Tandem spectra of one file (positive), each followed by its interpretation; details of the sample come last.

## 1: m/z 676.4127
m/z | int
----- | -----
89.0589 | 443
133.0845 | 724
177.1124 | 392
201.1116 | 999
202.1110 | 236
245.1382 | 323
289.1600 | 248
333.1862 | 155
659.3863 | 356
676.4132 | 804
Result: Precursor loses NH3 to 659.3863. By mass alone: 89.0589 C4H9O2+. Possible markers: 89.0589 (polyethylene glycol unit). No confident formula. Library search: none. RT 3.7 min.

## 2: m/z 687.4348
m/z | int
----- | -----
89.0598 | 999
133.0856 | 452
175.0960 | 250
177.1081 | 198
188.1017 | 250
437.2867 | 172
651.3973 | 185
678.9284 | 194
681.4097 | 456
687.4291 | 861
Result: By mass alone: 89.0598 C4H9O2+. Possible markers: 89.0598 (polyethylene glycol unit). No confident formula. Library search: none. RT 3.7 min.

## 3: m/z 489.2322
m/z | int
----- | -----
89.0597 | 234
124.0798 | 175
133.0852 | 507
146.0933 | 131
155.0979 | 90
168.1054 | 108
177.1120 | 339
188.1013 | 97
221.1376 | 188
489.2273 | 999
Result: By mass alone: 89.0597 C4H9O2+. Possible markers: 89.0597 (polyethylene glycol unit). No confident formula. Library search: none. RT 3.8 min.

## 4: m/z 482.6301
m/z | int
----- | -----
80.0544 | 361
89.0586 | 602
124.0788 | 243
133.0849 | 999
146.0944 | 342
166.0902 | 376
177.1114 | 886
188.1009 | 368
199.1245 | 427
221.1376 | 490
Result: By mass alone: 89.0586 C4H9O2+. Possible markers: 89.0586 (polyethylene glycol unit). No confident formula. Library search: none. RT 3.7 min.

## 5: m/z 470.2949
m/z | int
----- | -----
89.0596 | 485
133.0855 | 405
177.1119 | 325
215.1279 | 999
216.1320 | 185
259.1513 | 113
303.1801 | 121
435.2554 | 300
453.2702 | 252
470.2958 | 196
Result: C21H44NO10+; most likely C21H40O10 as [M+NH4]+. No structure assigned. RT 3.7 min.
Fragment ions: m/z 89.0596 C4H9O2+ | m/z 133.0855 C6H13O3+ | m/z 215.1279 C11H19O4+ | m/z 435.2554 C21H39O9+ loss of H2O + NH3 | m/z 453.2702 C21H41O10+ loss of NH3 | m/z 470.2958 C21H44NO10+ (precursor)
Chance of each structure for C21H40O10 [M+NH4]+: O=C(O)CCCCCCCC(=O)OCCOCCOCCOCCOCCOCCO (in silico) (0.17) | not listed (0.83)

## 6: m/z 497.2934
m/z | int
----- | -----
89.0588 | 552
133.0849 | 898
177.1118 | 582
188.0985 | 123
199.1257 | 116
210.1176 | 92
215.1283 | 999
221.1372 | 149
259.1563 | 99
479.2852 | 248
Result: Ion formula probably C23H45O11+. RT 3.8 min.
Fragment ions: m/z 89.0588 C4H9O2+ | m/z 133.0849 C6H13O3+ | m/z 215.1283 C11H19O4+ | m/z 221.1372 C10H21O5+ | m/z 479.2852 C23H43O10+ loss of H2O
Chance of each structure for C23H44O11 [M+H]+: O=C(O)CCCCCCCC(=O)OCCOCCOCCOCCOCCOCCOCCO (in silico) (0.13) | not listed (0.87)

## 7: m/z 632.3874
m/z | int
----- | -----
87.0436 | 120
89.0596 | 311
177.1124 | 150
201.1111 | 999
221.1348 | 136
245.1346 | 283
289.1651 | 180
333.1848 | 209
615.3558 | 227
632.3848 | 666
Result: C28H58NO14+; most likely C28H54O14 as [M+NH4]+. No structure assigned. This scan alone may not settle the call. RT 3.7 min.
Fragment ions: m/z 87.0436 C4H7O2+ | m/z 89.0596 C4H9O2+ | m/z 201.1111 C10H17O4+ | m/z 289.1651 C14H25O6+ | m/z 333.1848 C23H25O2+ | m/z 615.3558 C28H55O14+ loss of NH3 | m/z 632.3848 C28H58NO14+ (precursor)
Chance of each structure for C28H54O14 [M+NH4]+: O=C(CCCCCCC(=O)OCCOCCOCCOCCOCCO)OCCOCCOCCOCCOCCO (in silico) (0.11) | O=C(O)CCCCCCC(=O)OCCOCCOCCOCCOCCOCCOCCOCCOCCOCCO (in silico) (0.05) | not listed (0.84)

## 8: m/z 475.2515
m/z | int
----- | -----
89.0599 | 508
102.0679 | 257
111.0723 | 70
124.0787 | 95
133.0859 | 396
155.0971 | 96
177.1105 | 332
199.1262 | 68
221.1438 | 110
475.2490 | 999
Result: Ion formula probably C21H40NaO10+. This ion alone may not settle the call. RT 3.7 min.
Fragment ions: m/z 89.0599 C4H9O2+ | m/z 133.0859 C6H13O3+ | m/z 475.2490 C21H40NaO10+ (precursor)

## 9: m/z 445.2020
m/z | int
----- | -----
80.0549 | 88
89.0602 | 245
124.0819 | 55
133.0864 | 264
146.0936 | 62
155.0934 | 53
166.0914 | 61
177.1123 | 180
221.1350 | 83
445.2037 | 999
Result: By mass alone: 133.0864 C6H13O3+, 89.0602 C4H9O2+. Possible markers: 133.0864 (polyethylene glycol unit), 89.0602 (polyethylene glycol unit). No confident formula. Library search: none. RT 3.7 min.

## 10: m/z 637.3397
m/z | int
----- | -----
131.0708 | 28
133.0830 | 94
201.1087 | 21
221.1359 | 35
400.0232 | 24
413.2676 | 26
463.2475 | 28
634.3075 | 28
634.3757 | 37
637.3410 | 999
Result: Ion formula probably C28H54NaO14+. This ion alone may not settle the call. RT 3.7 min.

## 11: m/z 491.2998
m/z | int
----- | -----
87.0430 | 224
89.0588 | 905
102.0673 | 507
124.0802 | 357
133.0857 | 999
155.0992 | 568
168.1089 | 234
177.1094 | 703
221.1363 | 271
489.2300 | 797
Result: Ion formula probably C28H43O7+. This ion alone may not settle the call. Much of the strong signal is not assigned to this ion. RT 3.8 min.

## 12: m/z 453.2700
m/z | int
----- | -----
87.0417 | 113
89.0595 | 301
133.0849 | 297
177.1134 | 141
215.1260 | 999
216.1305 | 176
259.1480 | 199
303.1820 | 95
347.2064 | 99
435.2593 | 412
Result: C21H41O10+; most likely C21H40O10 as [M+H]+. No structure assigned. This scan alone may not settle the call. RT 3.7 min.
Fragment ions: m/z 89.0595 C4H9O2+ | m/z 133.0849 C6H13O3+ | m/z 215.1260 C11H19O4+ | m/z 347.2064 C17H31O7+ loss of C4H10O3 | m/z 435.2593 C21H39O9+ loss of H2O
Chance of each structure for C21H40O10 [M+H]+: O=C(CCCCCCCC(=O)OCCOCCOCCO)OCCOCCOCCO (in silico) (0.07) | O=C(O)CCCCCCCC(=O)OCCOCCOCCOCCOCCOCCO (in silico) (0.03) | not listed (0.90)

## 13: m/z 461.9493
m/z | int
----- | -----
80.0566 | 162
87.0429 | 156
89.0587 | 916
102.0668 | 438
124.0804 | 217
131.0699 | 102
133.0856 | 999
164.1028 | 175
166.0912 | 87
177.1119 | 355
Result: By mass alone: 89.0587 C4H9O2+, 87.0429 C4H7O2+. Possible markers: 89.0587 (polyethylene glycol unit). No confident formula. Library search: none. RT 3.7 min.

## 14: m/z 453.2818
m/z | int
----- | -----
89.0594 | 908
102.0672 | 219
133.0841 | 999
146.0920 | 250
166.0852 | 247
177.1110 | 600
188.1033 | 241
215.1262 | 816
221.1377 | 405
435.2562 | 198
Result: By mass alone: 89.0594 C4H9O2+. Possible markers: 89.0594 (polyethylene glycol unit). No confident formula. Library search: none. RT 3.7 min.

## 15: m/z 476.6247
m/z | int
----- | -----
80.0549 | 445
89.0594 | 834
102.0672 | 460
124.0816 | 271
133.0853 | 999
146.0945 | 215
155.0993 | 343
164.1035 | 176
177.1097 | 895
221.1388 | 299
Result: By mass alone: 89.0594 C4H9O2+. Possible markers: 89.0594 (polyethylene glycol unit). No confident formula. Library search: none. RT 3.7 min.

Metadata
Species: Homo sapiens
Instrument: maXis impact HD
This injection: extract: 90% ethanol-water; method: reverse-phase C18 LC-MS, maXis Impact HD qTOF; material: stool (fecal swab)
Study: American Gut Phase 1 - Metabolomics
